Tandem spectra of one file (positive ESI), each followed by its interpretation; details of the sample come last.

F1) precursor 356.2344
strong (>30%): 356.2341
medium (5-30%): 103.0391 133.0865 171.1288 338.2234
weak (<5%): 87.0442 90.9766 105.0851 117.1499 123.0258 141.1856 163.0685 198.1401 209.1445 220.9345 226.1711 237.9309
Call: Mass differences fit H2O to 338.2234. Low-mass fragments fit 133.0865 C6H13O3+, 103.0391 C4H7O3+, 87.0442 C4H7O2+. Possible markers: 133.0865 (polyethylene glycol unit). Formula: undetermined. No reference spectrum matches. tR 2.3 min.

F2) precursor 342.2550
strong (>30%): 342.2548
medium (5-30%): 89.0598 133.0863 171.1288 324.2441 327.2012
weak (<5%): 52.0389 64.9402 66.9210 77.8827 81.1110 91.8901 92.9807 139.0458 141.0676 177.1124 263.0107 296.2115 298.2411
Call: Mass differences fit H2O to 324.2441. Low-mass fragments fit 133.0863 C6H13O3+, 89.0598 C4H9O2+. Possible markers: 133.0863 (polyethylene glycol unit), 89.0598 (polyethylene glycol unit). Formula: undetermined. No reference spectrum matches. tR 2.3 min.

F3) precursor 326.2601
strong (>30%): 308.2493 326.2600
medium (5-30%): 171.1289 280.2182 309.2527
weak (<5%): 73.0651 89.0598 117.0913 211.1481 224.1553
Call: Mass differences fit H2O to 308.2493, C2H6O to 280.2182. Low-mass fragments fit 117.0913 C6H13O2+, 89.0598 C4H9O2+. Formula: undetermined. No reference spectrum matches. tR 2.6 min.

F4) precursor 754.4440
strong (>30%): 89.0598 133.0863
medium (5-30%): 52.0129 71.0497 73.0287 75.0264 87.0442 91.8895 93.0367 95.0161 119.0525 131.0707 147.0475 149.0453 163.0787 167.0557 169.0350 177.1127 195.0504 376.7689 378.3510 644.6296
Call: Low-mass fragments fit 133.0863 C6H13O3+, 131.0707 C6H11O3+, 89.0598 C4H9O2+, 87.0442 C4H7O2+, 73.0287 C3H5O2+, 71.0497 C4H7O+. Possible markers: 133.0863 (polyethylene glycol unit), 89.0598 (polyethylene glycol unit). Formula: undetermined. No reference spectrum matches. tR 4.1 min.

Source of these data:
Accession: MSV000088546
